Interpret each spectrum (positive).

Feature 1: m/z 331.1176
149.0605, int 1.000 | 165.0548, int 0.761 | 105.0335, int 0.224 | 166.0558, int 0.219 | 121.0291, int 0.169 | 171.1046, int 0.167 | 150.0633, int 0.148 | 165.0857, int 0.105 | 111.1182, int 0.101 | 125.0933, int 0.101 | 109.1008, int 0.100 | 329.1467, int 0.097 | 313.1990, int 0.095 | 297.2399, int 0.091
Best ion formula, uncertain: C18H19O6+. Estimated probability 0.80. Retention 288 s.
Peak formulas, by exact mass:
m/z 105.0335 C7H5O+
m/z 109.1008 C8H13+
m/z 121.0291 C7H5O2+
m/z 149.0605 C9H9O2+ (loss of C9H10O4)
m/z 165.0548 C9H9O3+ (loss of C9H10O3)

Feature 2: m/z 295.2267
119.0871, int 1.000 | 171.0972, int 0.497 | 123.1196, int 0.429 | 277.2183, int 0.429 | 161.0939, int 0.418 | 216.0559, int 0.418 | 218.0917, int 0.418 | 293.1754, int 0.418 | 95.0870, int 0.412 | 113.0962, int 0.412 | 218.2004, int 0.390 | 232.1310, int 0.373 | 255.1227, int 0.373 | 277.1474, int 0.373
The ion is C18H31O3+. Much of the strong signal is not assigned to this ion. Retention 265 s.

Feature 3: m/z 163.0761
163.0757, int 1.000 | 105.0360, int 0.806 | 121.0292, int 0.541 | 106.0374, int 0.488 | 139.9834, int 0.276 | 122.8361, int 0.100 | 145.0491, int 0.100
The ion is C10H11O2+. A better scan would help confirm this. Retention 286 s.

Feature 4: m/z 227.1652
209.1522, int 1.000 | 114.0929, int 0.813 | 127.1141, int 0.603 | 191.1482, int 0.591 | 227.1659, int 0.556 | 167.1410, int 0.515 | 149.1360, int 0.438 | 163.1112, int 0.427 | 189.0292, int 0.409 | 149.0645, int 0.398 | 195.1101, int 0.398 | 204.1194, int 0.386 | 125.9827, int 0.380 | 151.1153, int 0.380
Best ion formula, uncertain: C13H23O3+. Much of the strong signal is not assigned to this ion. Retention 303 s.

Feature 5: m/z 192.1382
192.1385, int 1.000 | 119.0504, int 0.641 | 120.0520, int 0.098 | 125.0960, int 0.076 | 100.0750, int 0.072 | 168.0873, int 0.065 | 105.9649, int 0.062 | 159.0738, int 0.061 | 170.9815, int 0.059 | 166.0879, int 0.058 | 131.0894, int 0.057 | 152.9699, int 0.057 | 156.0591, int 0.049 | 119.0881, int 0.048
Tentatively DEET, CCN(CC)C(=O)c1cccc(C)c1 (C12H17NO, [M+H]+). Class: Benzene and substituted derivatives. Estimated probability 0.58. Retention 277 s.
Chance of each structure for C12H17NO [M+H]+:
DEET, CCN(CC)C(=O)c1cccc(C)c1 (58%)
N,N-diethyl-4-methylbenzamide, CCN(CC)C(=O)c1ccc(C)cc1 (3%)
none of these (39%)
Peak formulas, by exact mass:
m/z 100.0750 C5H10NO+ (loss of C7H8)
m/z 119.0504 C8H7O+ (loss of C4H11N)
m/z 125.0960 C8H13O+ (loss of C4H5N)
m/z 192.1385 C12H18NO+ precursor

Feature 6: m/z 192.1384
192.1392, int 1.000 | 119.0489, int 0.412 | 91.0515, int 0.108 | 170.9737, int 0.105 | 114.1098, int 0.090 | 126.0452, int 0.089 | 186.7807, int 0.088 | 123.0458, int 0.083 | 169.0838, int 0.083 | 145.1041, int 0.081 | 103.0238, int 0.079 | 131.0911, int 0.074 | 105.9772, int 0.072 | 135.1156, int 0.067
Best ion formula, uncertain: C12H18NO+. Retention 276 s.

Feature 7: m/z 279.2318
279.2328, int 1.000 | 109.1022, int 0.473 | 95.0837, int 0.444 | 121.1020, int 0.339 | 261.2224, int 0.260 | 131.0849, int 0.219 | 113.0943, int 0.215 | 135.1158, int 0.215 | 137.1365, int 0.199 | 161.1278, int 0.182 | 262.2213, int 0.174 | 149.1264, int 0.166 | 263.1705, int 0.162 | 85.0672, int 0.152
Best ion formula, uncertain: C18H31O2+. Much of the strong signal is not assigned to this ion. Retention 298 s.

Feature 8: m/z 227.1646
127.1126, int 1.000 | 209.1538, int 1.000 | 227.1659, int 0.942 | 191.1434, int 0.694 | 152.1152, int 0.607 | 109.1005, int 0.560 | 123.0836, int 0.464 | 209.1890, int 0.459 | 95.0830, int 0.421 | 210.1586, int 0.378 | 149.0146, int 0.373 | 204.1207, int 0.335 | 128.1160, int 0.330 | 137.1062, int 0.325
The ion is C13H23O3+. Much of the strong signal is not assigned to this ion. Retention 306 s.

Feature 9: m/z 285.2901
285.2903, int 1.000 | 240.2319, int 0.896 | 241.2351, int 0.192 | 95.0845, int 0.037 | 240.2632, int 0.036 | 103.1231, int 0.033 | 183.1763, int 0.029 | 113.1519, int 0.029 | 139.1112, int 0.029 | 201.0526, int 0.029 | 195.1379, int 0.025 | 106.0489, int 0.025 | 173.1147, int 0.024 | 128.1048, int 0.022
C17H37N2O+; most likely C17H36N2O as [M+H]+. No structure assigned. Estimated probability 0.82. Retention 303 s.
Chance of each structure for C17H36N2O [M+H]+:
N-[3-(Dimethylamino)propyl]dodecanamide, CCCCCCCCCCCC(=O)NCCCN(C)C (14%)
N-[2-(dimethylamino)ethyl]tridecanamide, CCCCCCCCCCCCC(=O)NCCN(C)C (13%)
N-[3-(ethylamino)propyl]dodecanamide, CCCCCCCCCCCC(=O)NCCCNCC (8%)
none of these (65%)
Peak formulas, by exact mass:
m/z 95.0845 C7H11+ (loss of C10H26N2O)
m/z 240.2319 C15H30NO+ (loss of C2H7N)
m/z 285.2903 C17H37N2O+ precursor

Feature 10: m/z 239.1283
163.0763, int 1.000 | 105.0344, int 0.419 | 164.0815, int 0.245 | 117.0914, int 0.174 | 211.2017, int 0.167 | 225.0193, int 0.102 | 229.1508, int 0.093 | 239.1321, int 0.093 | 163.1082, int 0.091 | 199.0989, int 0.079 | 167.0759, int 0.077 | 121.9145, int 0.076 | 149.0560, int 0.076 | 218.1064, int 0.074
C13H19O4+; most likely C13H18O4 as [M+H]+. No structure assigned. Class: Benzene and substituted derivatives. Estimated probability 0.85. Retention 298 s.
Chance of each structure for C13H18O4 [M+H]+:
1-(2-hydroxypropoxy)propan-2-yl benzoate, CC(O)COCC(C)OC(=O)c1ccccc1 (38%)
1-(1-hydroxypropan-2-yloxy)propan-2-yl benzoate, CC(CO)OCC(C)OC(=O)c1ccccc1 (7%)
none of these (55%)
Peak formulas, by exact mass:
m/z 105.0344 C7H5O+ (loss of C6H14O3)
m/z 117.0914 C6H13O2+ (loss of C7H6O2)
m/z 163.0763 C10H11O2+ (loss of C3H8O2)

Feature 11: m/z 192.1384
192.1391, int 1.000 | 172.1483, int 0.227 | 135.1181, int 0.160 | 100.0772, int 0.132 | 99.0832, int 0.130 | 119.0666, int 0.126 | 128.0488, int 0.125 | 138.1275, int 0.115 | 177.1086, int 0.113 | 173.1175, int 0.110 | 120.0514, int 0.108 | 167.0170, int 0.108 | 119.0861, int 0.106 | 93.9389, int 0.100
Best ion formula, uncertain: C12H18NO+. Retention 293 s.

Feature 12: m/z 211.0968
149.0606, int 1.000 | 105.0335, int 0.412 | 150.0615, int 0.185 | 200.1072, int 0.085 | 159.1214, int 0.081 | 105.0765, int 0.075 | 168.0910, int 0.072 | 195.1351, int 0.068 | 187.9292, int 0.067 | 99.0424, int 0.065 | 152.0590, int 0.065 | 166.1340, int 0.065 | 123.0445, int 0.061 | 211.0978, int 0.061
C11H15O4+; most likely C11H14O4 as [M+H]+. No structure assigned. Estimated probability 0.82. Retention 303 s.
Chance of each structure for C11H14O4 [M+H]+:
2-(2-Hydroxyethoxy)ethyl benzoate, O=C(OCCOCCO)c1ccccc1 (10%)
none of these (90%)
Peak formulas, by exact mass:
m/z 105.0335 C7H5O+ (loss of C4H10O3)
m/z 123.0445 C7H7O2+ (loss of C4H8O2)
m/z 149.0606 C9H9O2+ (loss of C2H6O2)
m/z 211.0978 C11H15O4+ precursor

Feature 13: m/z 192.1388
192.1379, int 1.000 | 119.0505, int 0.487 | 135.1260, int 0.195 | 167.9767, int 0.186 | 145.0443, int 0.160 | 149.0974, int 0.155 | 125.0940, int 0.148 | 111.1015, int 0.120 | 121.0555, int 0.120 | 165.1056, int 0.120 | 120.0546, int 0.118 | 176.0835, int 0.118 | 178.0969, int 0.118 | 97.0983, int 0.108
Best ion formula, uncertain: C12H18NO+. Retention 300 s.

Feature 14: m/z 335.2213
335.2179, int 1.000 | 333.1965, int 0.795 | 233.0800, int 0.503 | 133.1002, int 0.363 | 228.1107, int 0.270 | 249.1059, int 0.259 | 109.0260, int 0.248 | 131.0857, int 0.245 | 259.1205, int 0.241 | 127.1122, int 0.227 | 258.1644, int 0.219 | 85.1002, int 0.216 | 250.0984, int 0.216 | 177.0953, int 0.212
Low-mass fragments fit 131.0857 C10H11+, 85.1002 C6H13+. Formula: undetermined. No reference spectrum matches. Retention 299 s.

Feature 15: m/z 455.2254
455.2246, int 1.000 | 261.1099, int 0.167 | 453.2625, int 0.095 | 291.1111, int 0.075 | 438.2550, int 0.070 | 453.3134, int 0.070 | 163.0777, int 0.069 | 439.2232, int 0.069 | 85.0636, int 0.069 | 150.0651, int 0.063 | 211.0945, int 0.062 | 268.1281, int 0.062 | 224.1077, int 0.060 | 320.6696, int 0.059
The ion is C21H36NaO9+. This ion alone may not settle the call. Retention 265 s.

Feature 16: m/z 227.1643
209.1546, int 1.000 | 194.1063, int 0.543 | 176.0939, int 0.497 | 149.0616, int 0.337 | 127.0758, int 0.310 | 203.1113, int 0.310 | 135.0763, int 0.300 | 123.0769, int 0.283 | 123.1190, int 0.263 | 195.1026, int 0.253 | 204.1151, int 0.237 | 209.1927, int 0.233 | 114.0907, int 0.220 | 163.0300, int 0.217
Best ion formula, uncertain: C13H23O3+. Much of the strong signal is not assigned to this ion. Retention 261 s.

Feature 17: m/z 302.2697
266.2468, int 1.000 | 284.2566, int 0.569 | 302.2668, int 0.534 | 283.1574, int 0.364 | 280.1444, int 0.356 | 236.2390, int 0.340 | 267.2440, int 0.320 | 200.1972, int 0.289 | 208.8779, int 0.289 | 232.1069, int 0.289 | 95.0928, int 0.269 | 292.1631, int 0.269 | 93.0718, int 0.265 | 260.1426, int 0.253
Best ion formula, uncertain: C17H36NO3+. Much of the strong signal is not assigned to this ion. Retention 293 s.

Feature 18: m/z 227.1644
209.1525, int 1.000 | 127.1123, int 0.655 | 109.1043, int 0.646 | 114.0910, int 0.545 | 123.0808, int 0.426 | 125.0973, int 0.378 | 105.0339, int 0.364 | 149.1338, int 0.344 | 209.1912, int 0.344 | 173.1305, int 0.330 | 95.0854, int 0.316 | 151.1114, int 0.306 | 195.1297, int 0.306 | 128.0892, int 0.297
The ion is C13H23O3+. Much of the strong signal is not assigned to this ion. Retention 300 s.

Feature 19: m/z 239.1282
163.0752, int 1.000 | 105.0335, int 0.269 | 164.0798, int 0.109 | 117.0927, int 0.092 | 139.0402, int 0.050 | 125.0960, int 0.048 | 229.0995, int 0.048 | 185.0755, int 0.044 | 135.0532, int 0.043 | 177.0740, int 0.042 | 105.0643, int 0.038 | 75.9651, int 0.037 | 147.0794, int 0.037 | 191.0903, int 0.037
C13H19O4+; most likely C13H18O4 as [M+H]+. No structure assigned. A better scan would help confirm this. Estimated probability 0.79. Retention 296 s.
Chance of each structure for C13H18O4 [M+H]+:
1-(2-hydroxypropoxy)propan-2-yl benzoate, CC(O)COCC(C)OC(=O)c1ccccc1 (34%)
1-(1-hydroxypropan-2-yloxy)propan-2-yl benzoate, CC(CO)OCC(C)OC(=O)c1ccccc1 (7%)
none of these (59%)
Peak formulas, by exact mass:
m/z 105.0335 C7H5O+ (loss of C6H14O3)
m/z 125.0960 C8H13O+ (loss of C5H6O3)
m/z 139.0402 C7H7O3+ (loss of C6H12O)
m/z 163.0752 C10H11O2+ (loss of C3H8O2)

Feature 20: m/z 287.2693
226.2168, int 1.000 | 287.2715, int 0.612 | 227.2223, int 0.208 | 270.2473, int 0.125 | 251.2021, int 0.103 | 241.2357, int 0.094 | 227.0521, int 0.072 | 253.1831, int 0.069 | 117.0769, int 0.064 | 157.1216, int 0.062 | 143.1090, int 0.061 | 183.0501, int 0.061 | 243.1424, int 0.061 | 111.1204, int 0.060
Best ion formula, uncertain: C16H35N2O2+. Estimated probability 0.83. Retention 293 s.
Chance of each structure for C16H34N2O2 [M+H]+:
N-[2-(2-hydroxyethylamino)ethyl]dodecanamide, CCCCCCCCCCCC(=O)NCCNCCO (15%)
N-[2-(2-aminoethoxy)ethyl]dodecanamide, CCCCCCCCCCCC(=O)NCCOCCN (4%)
none of these (81%)
Peak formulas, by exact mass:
m/z 157.1216 C9H17O2+ (loss of C7H18N2)
m/z 226.2168 C14H28NO+ (loss of C2H7NO)
m/z 287.2715 C16H35N2O2+ precursor

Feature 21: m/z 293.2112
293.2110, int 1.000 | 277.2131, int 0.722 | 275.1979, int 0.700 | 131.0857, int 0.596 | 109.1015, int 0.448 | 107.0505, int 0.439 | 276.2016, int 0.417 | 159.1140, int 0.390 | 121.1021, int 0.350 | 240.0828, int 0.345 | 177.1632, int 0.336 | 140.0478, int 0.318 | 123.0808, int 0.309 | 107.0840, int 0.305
Best ion formula, uncertain: C18H29O3+. Much of the strong signal is not assigned to this ion. Retention 301 s.

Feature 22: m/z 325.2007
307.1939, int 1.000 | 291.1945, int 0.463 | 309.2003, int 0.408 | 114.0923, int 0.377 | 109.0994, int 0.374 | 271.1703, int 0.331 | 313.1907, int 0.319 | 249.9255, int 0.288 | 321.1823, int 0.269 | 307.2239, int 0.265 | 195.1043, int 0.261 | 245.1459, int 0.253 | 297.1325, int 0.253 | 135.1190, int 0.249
Best ion formula, uncertain: C18H29O5+. This ion alone may not settle the call. Much of the strong signal is not assigned to this ion. Retention 279 s.

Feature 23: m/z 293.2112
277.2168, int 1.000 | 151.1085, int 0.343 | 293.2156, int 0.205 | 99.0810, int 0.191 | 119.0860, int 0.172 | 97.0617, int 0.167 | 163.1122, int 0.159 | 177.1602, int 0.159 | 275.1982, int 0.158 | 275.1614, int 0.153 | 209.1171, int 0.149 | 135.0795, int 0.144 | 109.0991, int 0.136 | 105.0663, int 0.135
The ion is C18H29O3+. Retention 306 s.

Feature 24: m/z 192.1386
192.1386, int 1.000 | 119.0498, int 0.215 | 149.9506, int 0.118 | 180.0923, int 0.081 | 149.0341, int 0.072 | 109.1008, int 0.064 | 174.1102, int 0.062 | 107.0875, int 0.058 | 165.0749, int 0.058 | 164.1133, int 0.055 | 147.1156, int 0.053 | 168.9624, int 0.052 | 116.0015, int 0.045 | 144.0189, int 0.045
Best ion formula, uncertain: C12H18NO+. Retention 282 s.

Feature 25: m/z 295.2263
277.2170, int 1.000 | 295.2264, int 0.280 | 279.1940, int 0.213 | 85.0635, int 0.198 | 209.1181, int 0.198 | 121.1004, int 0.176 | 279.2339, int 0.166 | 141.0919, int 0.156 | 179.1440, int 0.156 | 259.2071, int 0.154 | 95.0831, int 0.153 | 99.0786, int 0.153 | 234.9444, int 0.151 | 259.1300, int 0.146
Best ion formula, uncertain: C18H31O3+. Retention 289 s.

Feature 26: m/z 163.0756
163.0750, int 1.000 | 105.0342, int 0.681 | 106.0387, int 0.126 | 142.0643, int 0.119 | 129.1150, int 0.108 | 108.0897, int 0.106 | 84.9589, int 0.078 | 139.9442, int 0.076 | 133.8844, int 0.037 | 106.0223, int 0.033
Best ion formula, uncertain: C10H11O2+. Possibly formed in the source. Estimated probability 0.88. Retention 282 s.
Peak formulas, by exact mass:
m/z 105.0342 C7H5O+ (loss of C3H6O)
m/z 163.0750 C10H11O2+ precursor

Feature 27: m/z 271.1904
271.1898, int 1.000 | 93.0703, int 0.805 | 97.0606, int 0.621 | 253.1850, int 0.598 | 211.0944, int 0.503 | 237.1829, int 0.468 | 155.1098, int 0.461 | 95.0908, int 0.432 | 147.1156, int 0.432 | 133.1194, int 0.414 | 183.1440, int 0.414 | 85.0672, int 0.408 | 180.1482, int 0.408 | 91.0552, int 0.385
Best ion formula, uncertain: C15H27O4+. Much of the strong signal is not assigned to this ion. Retention 276 s.

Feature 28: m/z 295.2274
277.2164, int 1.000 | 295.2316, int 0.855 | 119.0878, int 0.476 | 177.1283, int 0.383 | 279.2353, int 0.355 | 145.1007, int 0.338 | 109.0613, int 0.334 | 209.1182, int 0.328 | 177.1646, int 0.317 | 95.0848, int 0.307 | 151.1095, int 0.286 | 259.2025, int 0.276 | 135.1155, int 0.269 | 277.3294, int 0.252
Precursor loses H2O to 277.2164. Formula: undetermined. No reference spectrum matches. Retention 287 s.

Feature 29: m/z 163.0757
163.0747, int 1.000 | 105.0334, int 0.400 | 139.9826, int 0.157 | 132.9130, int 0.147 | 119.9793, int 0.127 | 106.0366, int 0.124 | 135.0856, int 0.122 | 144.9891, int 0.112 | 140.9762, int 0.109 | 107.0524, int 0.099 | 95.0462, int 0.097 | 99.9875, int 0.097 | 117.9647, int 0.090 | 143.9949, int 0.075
C10H11O2+; most likely C10H10O2 as [M+H]+. No structure assigned. Retention 276 s.

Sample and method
Species: Homo sapiens
MS platform: maXis (Bruker Daltonics maXis series)
Preparation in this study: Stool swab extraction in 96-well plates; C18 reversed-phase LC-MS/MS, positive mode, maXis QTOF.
Sample: material: human stool
Data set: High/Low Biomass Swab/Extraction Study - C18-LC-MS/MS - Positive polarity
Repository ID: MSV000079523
